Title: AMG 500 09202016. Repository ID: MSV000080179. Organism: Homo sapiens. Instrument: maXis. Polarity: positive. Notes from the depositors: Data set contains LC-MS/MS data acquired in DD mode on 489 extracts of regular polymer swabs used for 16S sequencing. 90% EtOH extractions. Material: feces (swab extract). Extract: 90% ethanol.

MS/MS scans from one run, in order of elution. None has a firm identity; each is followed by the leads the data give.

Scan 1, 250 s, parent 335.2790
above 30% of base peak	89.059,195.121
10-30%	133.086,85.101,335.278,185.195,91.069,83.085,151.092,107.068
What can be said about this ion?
Likely formula C18H38O5 ([M+H]+, ion C18H39O5+). A better scan would help confirm this.
Peaks: m/z 335.278 C18H39O5+ (precursor); m/z 85.101 C6H13+; m/z 83.085 C6H11+
Possible structures for C18H38O5 [M+H]+ (probability): 2-[2-[2-(2-decoxyethoxy)ethoxy]ethoxy]ethanol, CCCCCCCCCCOCCOCCOCCOCCO: 0.34; 2-[2-[2-[2-(4-methylnonoxy)ethoxy]ethoxy]ethoxy]ethanol, CCCCCC(C)CCCOCCOCCOCCOCCO: 0.05; 2-[2-[2-[2-(3-methylnonoxy)ethoxy]ethoxy]ethoxy]ethanol, CCCCCCC(C)CCOCCOCCOCCOCCO: 0.05; 2-[2-[2-[2-(6-methylnonoxy)ethoxy]ethoxy]ethoxy]ethanol, CCCC(C)CCCCCOCCOCCOCCOCCO: 0.04; 2-[2-[2-[2-(5-methylnonoxy)ethoxy]ethoxy]ethoxy]ethanol, CCCCC(C)CCCCOCCOCCOCCOCCO: 0.04; none of these: 0.48

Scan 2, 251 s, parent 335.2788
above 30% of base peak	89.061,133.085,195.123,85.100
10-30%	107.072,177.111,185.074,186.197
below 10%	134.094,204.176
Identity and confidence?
[M+H]+ of C18H38O5; a weak lead is 2-[2-[2-(2-decoxyethoxy)ethoxy]ethoxy]ethanol, CCCCCCCCCCOCCOCCOCCOCCO or something close to it.
Peaks: m/z 195.123 C8H19O5+
Possible structures for C18H38O5 [M+H]+ (probability): 2-[2-[2-(2-decoxyethoxy)ethoxy]ethoxy]ethanol, CCCCCCCCCCOCCOCCOCCOCCO: 0.52; 2-[2-[2-[2-(3-methylnonoxy)ethoxy]ethoxy]ethoxy]ethanol, CCCCCCC(C)CCOCCOCCOCCOCCO: 0.06; 2-[2-[2-[2-(2-methylnonoxy)ethoxy]ethoxy]ethoxy]ethanol, CCCCCCCC(C)COCCOCCOCCOCCO: 0.03; none of these: 0.39

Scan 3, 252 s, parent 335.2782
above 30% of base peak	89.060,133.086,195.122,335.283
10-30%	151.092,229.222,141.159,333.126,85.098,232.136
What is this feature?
Composition C18H39O5+; not identified further. A better scan would help confirm this.

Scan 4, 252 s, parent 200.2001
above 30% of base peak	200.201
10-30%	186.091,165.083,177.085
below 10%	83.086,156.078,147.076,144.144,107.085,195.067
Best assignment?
Composition C12H26NO+; not identified further.

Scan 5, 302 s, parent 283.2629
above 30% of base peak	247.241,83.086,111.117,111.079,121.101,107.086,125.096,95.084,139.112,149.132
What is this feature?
A weak lead: FA 18:1, C18H34O2, [M+H]+.
Peaks: m/z 247.241 C18H31+ (loss of 2 H2O); m/z 149.132 C11H17+; m/z 139.112 C9H15O+; m/z 125.096 C8H13O+; m/z 121.101 C9H13+; m/z 111.117 C8H15+; m/z 107.086 C8H11+; m/z 83.086 C6H11+

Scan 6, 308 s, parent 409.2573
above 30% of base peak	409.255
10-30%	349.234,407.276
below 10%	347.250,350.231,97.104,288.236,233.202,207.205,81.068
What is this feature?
Ion formula probably C21H38NaO6+. A better scan would help confirm this.

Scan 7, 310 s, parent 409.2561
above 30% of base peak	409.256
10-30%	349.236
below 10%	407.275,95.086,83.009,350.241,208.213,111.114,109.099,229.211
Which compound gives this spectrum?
Ion formula probably C21H38NaO6+.
Peaks: m/z 409.256 C21H38NaO6+ (precursor); m/z 95.086 C7H11+; m/z 83.009 C2H4NaO2+

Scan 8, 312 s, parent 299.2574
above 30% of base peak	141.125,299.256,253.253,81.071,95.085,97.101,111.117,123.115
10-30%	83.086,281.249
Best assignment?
Likely formula C18H34O3 ([M+H]+, ion C18H35O3+).

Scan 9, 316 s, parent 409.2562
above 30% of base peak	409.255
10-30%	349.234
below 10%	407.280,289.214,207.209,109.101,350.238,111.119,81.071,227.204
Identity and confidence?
Ion formula probably C21H38NaO6+.
Peaks: m/z 409.255 C21H38NaO6+ (precursor); m/z 349.234 C19H34NaO4+ (loss of C2H4O2); m/z 289.214 C17H30NaO2+; m/z 109.101 C8H13+

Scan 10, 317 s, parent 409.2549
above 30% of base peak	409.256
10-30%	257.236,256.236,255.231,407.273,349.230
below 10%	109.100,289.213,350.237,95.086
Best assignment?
Ion formula probably C21H38NaO6+. A better scan would help confirm this.

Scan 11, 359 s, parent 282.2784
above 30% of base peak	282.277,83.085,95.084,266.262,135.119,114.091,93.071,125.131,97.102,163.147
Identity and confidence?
Composition C18H36NO+; not identified further.

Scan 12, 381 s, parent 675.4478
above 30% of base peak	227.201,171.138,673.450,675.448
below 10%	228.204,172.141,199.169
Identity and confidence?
Ion formula probably C34H66NaO11+. What was isolated is the M+2 isotope of that ion.

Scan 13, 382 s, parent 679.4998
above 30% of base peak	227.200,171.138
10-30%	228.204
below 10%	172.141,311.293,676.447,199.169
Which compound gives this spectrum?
Likely CCCCCCCCCCCC(=O)OCCOCCOCCOCCOCCOCCOCCOCCOC(=O)CCCCCCC or a close isomer (C36H70O11, [M+H]+).
Peaks: m/z 311.293 C20H39O2+; m/z 227.200 C14H27O2+; m/z 171.138 C10H19O2+
Possible structures for C36H70O11 [M+H]+ (probability): CCCCCCCCCCCC(=O)OCCOCCOCCOCCOCCOCCOCCOCCOC(=O)CCCCCCC: 0.74; none of these: 0.26

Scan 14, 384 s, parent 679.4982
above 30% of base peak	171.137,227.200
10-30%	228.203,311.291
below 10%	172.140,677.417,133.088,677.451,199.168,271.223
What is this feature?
Likely CCCCCCCCCCCC(=O)OCCOCCOCCOCCOCCOCCOCCOCCOC(=O)CCCCCCC or a close isomer (C36H70O11, [M+H]+).
Peaks: m/z 227.200 C14H27O2+; m/z 171.137 C10H19O2+
Possible structures for C36H70O11 [M+H]+ (probability): CCCCCCCCCCCC(=O)OCCOCCOCCOCCOCCOCCOCCOCCOC(=O)CCCCCCC: 0.74; none of these: 0.26

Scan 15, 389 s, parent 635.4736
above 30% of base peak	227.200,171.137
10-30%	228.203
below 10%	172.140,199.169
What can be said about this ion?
[M+H]+ of C34H66O10; a weak lead is CCCCCCCCCCCC(=O)OCCOCCOCCOCCOCCOCCOCCOC(=O)CCCCCCC or something close to it.
Peaks: m/z 227.200 C14H27O2+; m/z 199.169 C12H23O2+; m/z 171.137 C10H19O2+
Possible structures for C34H66O10 [M+H]+ (probability): CCCCCCCCCCCC(=O)OCCOCCOCCOCCOCCOCCOCCOC(=O)CCCCCCC: 0.69; none of these: 0.31

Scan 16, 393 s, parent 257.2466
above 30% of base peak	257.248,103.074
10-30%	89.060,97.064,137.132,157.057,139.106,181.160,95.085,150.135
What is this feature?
Likely formula C16H32O2 ([M+H]+, ion C16H33O2+). Class: Fatty Acyls.
Peaks: m/z 257.248 C16H33O2+ (precursor); m/z 137.132 C10H17+; m/z 103.074 C5H11O2+; m/z 97.064 C6H9O+; m/z 95.085 C7H11+

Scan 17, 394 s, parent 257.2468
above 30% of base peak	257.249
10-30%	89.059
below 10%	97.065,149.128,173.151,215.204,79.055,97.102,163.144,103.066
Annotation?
Likely formula C16H32O2 ([M+H]+, ion C16H33O2+).

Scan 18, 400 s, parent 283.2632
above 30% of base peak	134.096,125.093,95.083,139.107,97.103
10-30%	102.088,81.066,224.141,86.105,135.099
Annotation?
Likely formula C18H34O2 ([M+H]+, ion C18H35O2+). Some main peaks are unassigned, so the spectrum may be mixed.

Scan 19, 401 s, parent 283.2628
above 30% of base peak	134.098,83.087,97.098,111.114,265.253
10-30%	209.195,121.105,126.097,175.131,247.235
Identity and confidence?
Composition C18H35O2+; not identified further.

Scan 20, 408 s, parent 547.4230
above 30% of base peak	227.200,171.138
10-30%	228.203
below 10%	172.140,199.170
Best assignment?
[M+H]+ of C30H58O8; a weak lead is CCCCCCCCCCCC(=O)OCCOCCOCCOCCOCCOC(=O)CCCCCCC or something close to it. Class: Glycerolipids.
Peaks: m/z 227.200 C14H27O2+; m/z 199.170 C12H23O2+; m/z 171.138 C10H19O2+
Possible structures for C30H58O8 [M+H]+ (probability): CCCCCCCCCCCC(=O)OCCOCCOCCOCCOCCOC(=O)CCCCCCC: 0.70; CCCCCCCCCCCC(=O)OCCOCCOCCOCCOCCOC(=O)C(CC)CCCC: 0.08; none of these: 0.22

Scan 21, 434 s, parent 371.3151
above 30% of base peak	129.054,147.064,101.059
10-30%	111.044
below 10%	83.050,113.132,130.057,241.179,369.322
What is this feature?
Likely Di(2-ethylhexyl) adipate, CCCCC(CC)COC(=O)CCCCC(=O)OCC(CC)CCCC (C22H42O4, [M+H]+).
Peaks: m/z 129.054 C6H9O3+; m/z 113.132 C8H17+; m/z 111.044 C6H7O2+; m/z 101.059 C5H9O2+; m/z 83.050 C5H7O+
Possible structures for C22H42O4 [M+H]+ (probability): Di(2-ethylhexyl) adipate, CCCCC(CC)COC(=O)CCCCC(=O)OCC(CC)CCCC: 0.71; bis(2,2,4-trimethylpentyl) hexanedioate, CC(C)CC(C)(C)COC(=O)CCCCC(=O)OCC(C)(C)CC(C)C: 0.05; Dioctyl adipate, CCCCCCCCOC(=O)CCCCC(=O)OCCCCCCCC: 0.04; none of these: 0.20

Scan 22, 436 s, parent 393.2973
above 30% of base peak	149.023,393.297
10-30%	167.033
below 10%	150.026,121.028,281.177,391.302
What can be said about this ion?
Likely formula C22H42O4 ([M+Na]+, ion C22H42NaO4+).

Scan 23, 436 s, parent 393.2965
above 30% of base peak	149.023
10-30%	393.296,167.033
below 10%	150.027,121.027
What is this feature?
Likely formula C22H42O4 ([M+Na]+, ion C22H42NaO4+).

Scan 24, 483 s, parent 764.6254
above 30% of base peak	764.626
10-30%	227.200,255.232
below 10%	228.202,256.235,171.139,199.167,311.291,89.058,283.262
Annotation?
Ion formula probably C42H86NO10+. Another ion of the same compound would help confirm this.
Peaks: m/z 764.626 C42H86NO10+ (precursor); m/z 283.262 C18H35O2+; m/z 255.232 C16H31O2+; m/z 227.200 C14H27O2+; m/z 171.139 C10H19O2+

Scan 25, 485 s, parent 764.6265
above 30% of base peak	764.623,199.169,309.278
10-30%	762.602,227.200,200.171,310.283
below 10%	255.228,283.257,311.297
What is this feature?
Ion formula probably C42H86NO10+. Another ion of the same compound would help confirm this.
Peaks: m/z 764.623 C42H86NO10+ (precursor); m/z 309.278 C20H37O2+; m/z 227.200 C14H27O2+; m/z 199.169 C12H23O2+

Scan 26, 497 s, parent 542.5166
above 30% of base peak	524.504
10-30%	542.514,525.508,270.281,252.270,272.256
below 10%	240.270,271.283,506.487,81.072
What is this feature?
A weak lead: Cer 33:0;O3, C33H67NO4, [M+H]+. A better scan would help confirm this.
Peaks: m/z 542.514 C33H68NO4+ (precursor); m/z 524.504 C33H66NO3+ (loss of H2O); m/z 252.270 C17H34N+

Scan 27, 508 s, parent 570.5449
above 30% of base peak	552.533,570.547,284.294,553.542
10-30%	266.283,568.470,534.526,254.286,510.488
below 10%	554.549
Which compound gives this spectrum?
A weak lead: Cer 35:0;O3, C35H71NO4, [M+H]+.
Peaks: m/z 570.547 C35H72NO4+ (precursor); m/z 552.533 C35H70NO3+ (loss of H2O); m/z 534.526 C35H68NO2+ (loss of 2 H2O); m/z 510.488 C32H64NO3+ (loss of C3H8O); m/z 284.294 C18H38NO+; m/z 266.283 C18H36N+

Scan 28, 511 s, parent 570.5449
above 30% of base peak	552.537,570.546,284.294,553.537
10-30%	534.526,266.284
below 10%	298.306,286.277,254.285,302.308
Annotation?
A weak lead: Cer 35:0;O3, C35H71NO4, [M+H]+.
Peaks: m/z 570.546 C35H72NO4+ (precursor); m/z 552.537 C35H70NO3+ (loss of H2O); m/z 534.526 C35H68NO2+ (loss of 2 H2O); m/z 284.294 C18H38NO+; m/z 266.284 C18H36N+; m/z 254.285 C17H36N+

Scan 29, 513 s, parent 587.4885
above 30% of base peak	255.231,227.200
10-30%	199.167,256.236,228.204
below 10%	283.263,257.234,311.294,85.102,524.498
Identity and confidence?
Ion formula probably C34H67O7+.
Peaks: m/z 283.263 C18H35O2+; m/z 255.231 C16H31O2+; m/z 227.200 C14H27O2+

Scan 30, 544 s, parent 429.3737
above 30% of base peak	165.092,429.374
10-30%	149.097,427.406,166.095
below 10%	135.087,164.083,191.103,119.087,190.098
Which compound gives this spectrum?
Composition C29H49O2+; not identified further. A better scan would help confirm this.
